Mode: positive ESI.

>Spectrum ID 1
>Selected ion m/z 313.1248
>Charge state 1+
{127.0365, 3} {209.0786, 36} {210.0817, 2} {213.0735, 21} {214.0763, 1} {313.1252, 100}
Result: [M+Na]+ of C13H22O7; best candidate, uncertain: COC(=O)CC(C)OC(=O)CC(C)OC(=O)CC(C)O. RT = 2.7 min.
Chance of each structure for C13H22O7 [M+Na]+: 61% COC(=O)CC(C)OC(=O)CC(C)OC(=O)CC(C)O | 39% not listed
Fragment ions: m/z 127.0365 C4H8NaO3+ | m/z 209.0786 C9H14NaO4+ | m/z 213.0735 C8H14NaO5+ | m/z 313.1252 C13H22NaO7+ (precursor)

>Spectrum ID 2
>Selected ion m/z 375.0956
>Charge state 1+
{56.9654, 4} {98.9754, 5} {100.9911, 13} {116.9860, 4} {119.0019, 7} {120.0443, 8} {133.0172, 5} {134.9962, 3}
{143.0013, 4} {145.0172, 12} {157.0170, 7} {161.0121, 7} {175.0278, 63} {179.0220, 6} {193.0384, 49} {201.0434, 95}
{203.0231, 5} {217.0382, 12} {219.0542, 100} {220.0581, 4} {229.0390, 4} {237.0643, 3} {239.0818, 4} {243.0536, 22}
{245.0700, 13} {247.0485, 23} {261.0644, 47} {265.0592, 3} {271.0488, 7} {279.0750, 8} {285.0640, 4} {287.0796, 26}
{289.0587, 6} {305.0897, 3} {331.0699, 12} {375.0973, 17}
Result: Reads as metal adduct ion. RT = 2.7 min

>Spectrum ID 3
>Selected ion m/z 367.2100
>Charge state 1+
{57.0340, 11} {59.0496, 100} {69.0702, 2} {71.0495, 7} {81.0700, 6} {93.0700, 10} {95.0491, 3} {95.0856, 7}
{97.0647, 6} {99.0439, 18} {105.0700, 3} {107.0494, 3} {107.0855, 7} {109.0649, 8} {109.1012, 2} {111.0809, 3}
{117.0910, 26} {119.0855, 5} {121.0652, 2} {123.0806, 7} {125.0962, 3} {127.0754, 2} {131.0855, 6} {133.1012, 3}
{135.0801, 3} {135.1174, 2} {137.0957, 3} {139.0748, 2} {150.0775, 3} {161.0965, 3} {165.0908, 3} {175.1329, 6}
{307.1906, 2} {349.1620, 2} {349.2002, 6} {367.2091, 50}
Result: Ion C20H31O6+, likely [M+H]+ of C20H30O6; structure open. This scan alone may not settle the call. RT = 2.7 min.
Fragment ions: m/z 57.0340 C3H5O+ | m/z 59.0496 C3H7O+ | m/z 71.0495 C4H7O+ | m/z 81.0700 C6H9+ | m/z 93.0700 C7H9+ | m/z 95.0856 C7H11+ | m/z 97.0647 C6H9O+ | m/z 99.0439 C5H7O2+ | m/z 107.0855 C8H11+ | m/z 109.0649 C7H9O+ | m/z 117.0910 C6H13O2+ | m/z 119.0855 C9H11+ | m/z 123.0806 C8H11O+ | m/z 131.0855 C10H11+ | m/z 175.1329 C9H19O3+ | m/z 349.2002 C20H29O5+ (loss of H2O) | m/z 367.2091 C20H31O6+ (precursor)

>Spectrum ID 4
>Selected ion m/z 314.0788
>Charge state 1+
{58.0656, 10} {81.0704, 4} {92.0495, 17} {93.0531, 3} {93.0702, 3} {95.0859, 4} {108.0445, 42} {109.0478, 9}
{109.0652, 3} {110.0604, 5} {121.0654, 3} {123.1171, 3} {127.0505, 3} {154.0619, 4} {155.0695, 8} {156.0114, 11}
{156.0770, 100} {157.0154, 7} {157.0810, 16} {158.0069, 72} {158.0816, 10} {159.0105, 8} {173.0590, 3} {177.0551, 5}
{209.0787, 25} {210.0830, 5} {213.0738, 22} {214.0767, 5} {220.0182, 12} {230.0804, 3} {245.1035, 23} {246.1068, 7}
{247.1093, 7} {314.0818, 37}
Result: Fragments with one fitting formula: 158.0816 C7H12NO3+, 92.0495 C6H6N+, 58.0656 C3H8N+. RT = 2.6 min

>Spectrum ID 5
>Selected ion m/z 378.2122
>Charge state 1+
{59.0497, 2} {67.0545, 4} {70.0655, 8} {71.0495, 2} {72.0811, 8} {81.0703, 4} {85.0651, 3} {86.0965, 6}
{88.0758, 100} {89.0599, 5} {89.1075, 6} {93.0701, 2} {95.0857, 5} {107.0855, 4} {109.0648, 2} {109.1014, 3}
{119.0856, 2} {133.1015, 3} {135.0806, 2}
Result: Ion C18H28N5O4+, likely [M+H]+ of C18H27N5O4; structure open. This scan alone may not settle the call. RT = 2.7 min.
Fragment ions: m/z 70.0655 C4H8N+ | m/z 72.0811 C4H10N+ | m/z 86.0965 C5H12N+ | m/z 88.0758 C4H10NO+ | m/z 89.1075 C4H13N2+ | m/z 95.0857 C7H11+

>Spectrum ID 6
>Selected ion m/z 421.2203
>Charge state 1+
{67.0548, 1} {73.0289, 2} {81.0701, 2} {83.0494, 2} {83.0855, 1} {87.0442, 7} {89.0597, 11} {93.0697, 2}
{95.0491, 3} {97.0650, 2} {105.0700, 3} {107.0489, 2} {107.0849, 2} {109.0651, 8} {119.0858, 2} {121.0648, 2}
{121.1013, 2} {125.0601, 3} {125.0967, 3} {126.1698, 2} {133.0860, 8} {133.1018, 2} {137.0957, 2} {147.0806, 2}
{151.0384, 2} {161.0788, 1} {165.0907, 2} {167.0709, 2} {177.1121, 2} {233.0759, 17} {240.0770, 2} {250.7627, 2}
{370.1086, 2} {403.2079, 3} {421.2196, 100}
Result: Tentative composition C21H34NaO7+. Another ion of the same compound would help confirm this. RT = 2.6 min.
Fragment ions: m/z 67.0548 C5H7+ | m/z 73.0289 C3H5O2+ | m/z 81.0701 C6H9+ | m/z 83.0494 C5H7O+ | m/z 83.0855 C6H11+ | m/z 87.0442 C4H7O2+ | m/z 89.0597 C4H9O2+ | m/z 93.0697 C7H9+ | m/z 95.0491 C6H7O+ | m/z 97.0650 C6H9O+ | m/z 105.0700 C8H9+ | m/z 107.0489 C7H7O+ | m/z 107.0849 C8H11+ | m/z 109.0651 C7H9O+ | m/z 119.0858 C9H11+ | m/z 121.0648 C8H9O+ | m/z 121.1013 C9H13+ | m/z 125.0601 C7H9O2+ | m/z 125.0967 C8H13O+ | m/z 133.0860 C6H13O3+ | m/z 133.1018 C10H13+ | m/z 137.0957 C9H13O+ | m/z 147.0806 C10H11O+ | m/z 151.0384 C8H7O3+ | m/z 165.0907 C10H13O2+ | m/z 167.0709 C9H11O3+ | m/z 177.1121 C8H17O4+ | m/z 403.2079 C21H32NaO6+ (loss of H2O) | m/z 421.2196 C21H34NaO7+ (precursor)

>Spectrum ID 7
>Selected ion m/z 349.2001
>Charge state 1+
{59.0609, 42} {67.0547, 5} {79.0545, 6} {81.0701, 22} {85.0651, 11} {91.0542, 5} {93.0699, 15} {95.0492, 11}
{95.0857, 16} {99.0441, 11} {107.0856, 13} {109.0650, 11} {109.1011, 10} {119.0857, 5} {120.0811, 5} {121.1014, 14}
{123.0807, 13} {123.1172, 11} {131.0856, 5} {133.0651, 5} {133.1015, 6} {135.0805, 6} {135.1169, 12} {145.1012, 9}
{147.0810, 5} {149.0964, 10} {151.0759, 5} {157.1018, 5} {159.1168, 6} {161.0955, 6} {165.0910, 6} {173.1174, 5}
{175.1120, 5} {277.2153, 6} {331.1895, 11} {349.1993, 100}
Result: Neutral losses: H2O to 331.1895. Fragments with one fitting formula: 159.1168 C12H15+, 157.1018 C12H13+, 149.0964 C10H13O+, 145.1012 C11H13+, 135.1169 C10H15+, 133.1015 C10H13+, 131.0856 C10H11+, 123.1172 C9H15+, 123.0807 C8H11O+, 121.1014 C9H13+, 120.0811 C8H10N+, 119.0857 C9H11+, 109.1011 C8H13+, 109.0650 C7H9O+, 107.0856 C8H11+, 95.0857 C7H11+, 93.0699 C7H9+, 91.0542 C7H7+, 85.0651 C5H9O+, 81.0701 C6H9+, 79.0545 C6H7+, 67.0547 C5H7+, 59.0609 C2H7N2+. RT = 2.6 min

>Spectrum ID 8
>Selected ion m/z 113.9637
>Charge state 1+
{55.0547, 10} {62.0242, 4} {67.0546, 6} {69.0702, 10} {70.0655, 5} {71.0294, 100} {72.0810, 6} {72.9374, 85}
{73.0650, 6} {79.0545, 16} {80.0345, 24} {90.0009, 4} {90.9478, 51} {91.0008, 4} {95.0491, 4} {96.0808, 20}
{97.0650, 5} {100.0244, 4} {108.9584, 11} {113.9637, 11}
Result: Likely iron adduct ion: FeC2H4NO+. This scan alone may not settle the call. RT = 2.7 min

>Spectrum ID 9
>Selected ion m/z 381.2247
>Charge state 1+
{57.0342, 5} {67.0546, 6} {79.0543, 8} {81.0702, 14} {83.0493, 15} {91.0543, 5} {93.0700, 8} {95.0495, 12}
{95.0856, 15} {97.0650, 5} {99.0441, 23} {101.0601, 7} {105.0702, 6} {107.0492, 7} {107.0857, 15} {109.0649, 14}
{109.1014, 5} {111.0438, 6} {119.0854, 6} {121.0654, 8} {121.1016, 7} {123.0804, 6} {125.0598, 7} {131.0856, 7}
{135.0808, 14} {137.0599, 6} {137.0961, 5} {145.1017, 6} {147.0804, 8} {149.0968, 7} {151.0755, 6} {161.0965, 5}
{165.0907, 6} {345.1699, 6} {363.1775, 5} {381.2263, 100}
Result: Tentative composition C21H33O6+. RT = 2.7 min.
Fragment ions: m/z 57.0342 C3H5O+ | m/z 67.0546 C5H7+ | m/z 79.0543 C6H7+ | m/z 81.0702 C6H9+ | m/z 83.0493 C5H7O+ | m/z 91.0543 C7H7+ | m/z 93.0700 C7H9+ | m/z 95.0495 C6H7O+ | m/z 95.0856 C7H11+ | m/z 97.0650 C6H9O+ | m/z 99.0441 C5H7O2+ | m/z 101.0601 C5H9O2+ | m/z 105.0702 C8H9+ | m/z 107.0492 C7H7O+ | m/z 107.0857 C8H11+ | m/z 109.0649 C7H9O+ | m/z 109.1014 C8H13+ | m/z 111.0438 C6H7O2+ | m/z 119.0854 C9H11+ | m/z 121.0654 C8H9O+ | m/z 121.1016 C9H13+ | m/z 123.0804 C8H11O+ | m/z 125.0598 C7H9O2+ | m/z 131.0856 C10H11+ | m/z 135.0808 C9H11O+ | m/z 137.0599 C8H9O2+ | m/z 137.0961 C9H13O+ | m/z 145.1017 C11H13+ | m/z 147.0804 C10H11O+ | m/z 149.0968 C10H13O+ | m/z 151.0755 C9H11O2+ | m/z 161.0965 C11H13O+ | m/z 165.0907 C10H13O2+ | m/z 381.2263 C21H33O6+ (precursor)

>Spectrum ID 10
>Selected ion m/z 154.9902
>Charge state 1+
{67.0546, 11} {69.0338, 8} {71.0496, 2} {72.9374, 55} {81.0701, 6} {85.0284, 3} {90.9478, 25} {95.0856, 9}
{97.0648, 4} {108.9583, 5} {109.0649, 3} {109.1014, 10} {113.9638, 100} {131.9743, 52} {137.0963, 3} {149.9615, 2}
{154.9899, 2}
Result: Reads as inorganic or metal-containing ion. RT = 2.7 min

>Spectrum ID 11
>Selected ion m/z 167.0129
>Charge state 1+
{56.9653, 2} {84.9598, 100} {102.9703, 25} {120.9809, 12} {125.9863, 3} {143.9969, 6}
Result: Reads as inorganic or metal-containing ion. RT = 2.7 min

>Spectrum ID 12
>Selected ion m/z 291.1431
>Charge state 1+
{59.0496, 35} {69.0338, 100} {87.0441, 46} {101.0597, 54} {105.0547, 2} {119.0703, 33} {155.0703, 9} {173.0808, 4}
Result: [M+H]+ of C13H22O7; best candidate, uncertain: COC(=O)CC(C)OC(=O)CC(C)OC(=O)CC(C)O. Class: Carboxylic acids and derivatives. RT = 2.7 min.
Chance of each structure for C13H22O7 [M+H]+: 54% COC(=O)CC(C)OC(=O)CC(C)OC(=O)CC(C)O | 4% 3-[3-(4-hydroxybutanoyloxy)pentanoyloxy]butanoic acid, CCC(CC(=O)OC(C)CC(=O)O)OC(=O)CCCO | 42% not listed
Fragment ions: m/z 59.0496 C3H7O+ | m/z 69.0338 C4H5O+ | m/z 87.0441 C4H7O2+ | m/z 101.0597 C5H9O2+ | m/z 119.0703 C5H11O3+ | m/z 155.0703 C8H11O3+ | m/z 173.0808 C8H13O4+

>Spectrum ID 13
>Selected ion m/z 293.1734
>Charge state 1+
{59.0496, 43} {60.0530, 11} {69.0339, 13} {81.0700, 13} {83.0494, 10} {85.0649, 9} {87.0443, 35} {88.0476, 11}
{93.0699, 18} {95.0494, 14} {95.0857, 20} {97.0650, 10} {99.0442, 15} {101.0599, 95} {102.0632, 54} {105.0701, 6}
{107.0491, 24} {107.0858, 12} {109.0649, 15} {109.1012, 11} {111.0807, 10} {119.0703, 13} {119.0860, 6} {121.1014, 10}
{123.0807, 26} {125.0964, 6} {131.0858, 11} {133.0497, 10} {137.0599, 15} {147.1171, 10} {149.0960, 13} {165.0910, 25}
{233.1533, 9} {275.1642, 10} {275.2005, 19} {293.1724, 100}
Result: Neutral losses: H2O to 275.1642, C6H10O4 to 147.1171. Fragments with one fitting formula: 147.1171 C11H15+, 131.0858 C10H11+, 125.0964 C8H13O+, 123.0807 C8H11O+, 121.1014 C9H13+, 119.0860 C9H11+, 119.0703 C5H11O3+, 111.0807 C7H11O+, 109.1012 C8H13+, 109.0649 C7H9O+, 107.0858 C8H11+, 105.0701 C8H9+, 101.0599 C5H9O2+, 99.0442 C5H7O2+, 97.0650 C6H9O+, 95.0857 C7H11+, 95.0494 C6H7O+, 93.0699 C7H9+, 87.0443 C4H7O2+, 85.0649 C5H9O+, 83.0494 C5H7O+, 81.0700 C6H9+, 69.0339 C4H5O+, 59.0496 C3H7O+. RT = 2.6 min

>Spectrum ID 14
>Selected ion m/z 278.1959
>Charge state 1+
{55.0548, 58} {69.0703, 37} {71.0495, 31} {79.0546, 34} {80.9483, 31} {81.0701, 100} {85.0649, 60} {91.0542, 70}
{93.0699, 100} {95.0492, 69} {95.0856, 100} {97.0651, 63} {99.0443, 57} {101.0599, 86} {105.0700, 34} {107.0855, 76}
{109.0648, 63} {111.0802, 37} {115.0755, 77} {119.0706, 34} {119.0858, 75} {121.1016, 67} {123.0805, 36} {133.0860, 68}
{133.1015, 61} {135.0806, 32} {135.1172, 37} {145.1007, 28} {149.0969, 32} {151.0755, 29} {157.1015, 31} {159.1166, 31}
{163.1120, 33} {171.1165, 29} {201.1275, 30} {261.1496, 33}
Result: Ion C13H28NO5+, likely [M+NH4]+ of C13H24O5; structure open. This scan alone may not settle the call. RT = 2.7 min.
Chance of each structure for C13H24O5 [M+NH4]+: 13% 9-(4-hydroxybutoxy)-9-oxononanoic acid, O=C(O)CCCCCCCC(=O)OCCCCO | 87% not listed
Fragment ions: m/z 55.0548 C4H7+ | m/z 69.0703 C5H9+ | m/z 71.0495 C4H7O+ | m/z 79.0546 C6H7+ | m/z 81.0701 C6H9+ | m/z 85.0649 C5H9O+ | m/z 91.0542 C7H7+ | m/z 93.0699 C7H9+ | m/z 95.0492 C6H7O+ | m/z 95.0856 C7H11+ | m/z 97.0651 C6H9O+ | m/z 99.0443 C5H7O2+ | m/z 101.0599 C5H9O2+ | m/z 105.0700 C8H9+ | m/z 107.0855 C8H11+ | m/z 109.0648 C7H9O+ | m/z 111.0802 C7H11O+ | m/z 115.0755 C6H11O2+ | m/z 119.0706 C5H11O3+ | m/z 119.0858 C9H11+ | m/z 121.1016 C9H13+ | m/z 123.0805 C8H11O+ | m/z 133.0860 C6H13O3+ | m/z 133.1015 C10H13+ | m/z 135.0806 C9H11O+ | m/z 135.1172 C10H15+ | m/z 145.1007 C11H13+ | m/z 149.0969 C10H13O+ | m/z 151.0755 C9H11O2+ | m/z 159.1166 C12H15+ | m/z 163.1120 C11H15O+

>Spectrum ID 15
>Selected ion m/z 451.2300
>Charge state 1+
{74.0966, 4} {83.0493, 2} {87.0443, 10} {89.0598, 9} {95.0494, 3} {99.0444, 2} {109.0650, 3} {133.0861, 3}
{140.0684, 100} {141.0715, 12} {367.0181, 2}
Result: Tentative composition C22H36NaO8+. Another ion of the same compound would help confirm this. Some main peaks are unassigned, so the spectrum may be mixed. RT = 2.6 min

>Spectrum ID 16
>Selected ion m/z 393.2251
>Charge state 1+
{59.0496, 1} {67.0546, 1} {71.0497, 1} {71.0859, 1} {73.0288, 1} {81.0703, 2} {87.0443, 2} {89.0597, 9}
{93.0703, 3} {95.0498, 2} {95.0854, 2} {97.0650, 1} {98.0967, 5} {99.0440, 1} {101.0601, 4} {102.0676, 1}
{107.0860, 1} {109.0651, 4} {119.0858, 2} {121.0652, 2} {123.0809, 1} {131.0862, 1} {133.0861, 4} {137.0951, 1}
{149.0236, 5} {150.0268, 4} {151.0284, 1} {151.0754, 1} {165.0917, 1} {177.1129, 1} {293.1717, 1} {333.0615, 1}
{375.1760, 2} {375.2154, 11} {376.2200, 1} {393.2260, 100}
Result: Tentative composition C22H33O6+. Another ion of the same compound would help confirm this. RT = 2.6 min.
Fragment ions: m/z 59.0496 C3H7O+ | m/z 67.0546 C5H7+ | m/z 71.0497 C4H7O+ | m/z 71.0859 C5H11+ | m/z 73.0288 C3H5O2+ | m/z 81.0703 C6H9+ | m/z 87.0443 C4H7O2+ | m/z 93.0703 C7H9+ | m/z 95.0498 C6H7O+ | m/z 95.0854 C7H11+ | m/z 97.0650 C6H9O+ | m/z 99.0440 C5H7O2+ | m/z 101.0601 C5H9O2+ | m/z 107.0860 C8H11+ | m/z 109.0651 C7H9O+ | m/z 119.0858 C9H11+ | m/z 121.0652 C8H9O+ | m/z 123.0809 C8H11O+ | m/z 131.0862 C10H11+ | m/z 149.0236 C8H5O3+ | m/z 151.0754 C9H11O2+ | m/z 165.0917 C10H13O2+ | m/z 375.2154 C22H31O5+ (loss of H2O) | m/z 393.2260 C22H33O6+ (precursor)

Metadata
Source given for the study: environmental samples
Instrument: Q Exactive
Preparation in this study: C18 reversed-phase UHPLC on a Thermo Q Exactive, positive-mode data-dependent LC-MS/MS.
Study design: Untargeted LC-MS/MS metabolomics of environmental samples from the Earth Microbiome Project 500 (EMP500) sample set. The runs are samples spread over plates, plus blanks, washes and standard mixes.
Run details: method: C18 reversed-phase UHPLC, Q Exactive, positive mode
Study: EMP 500 Metabolomics
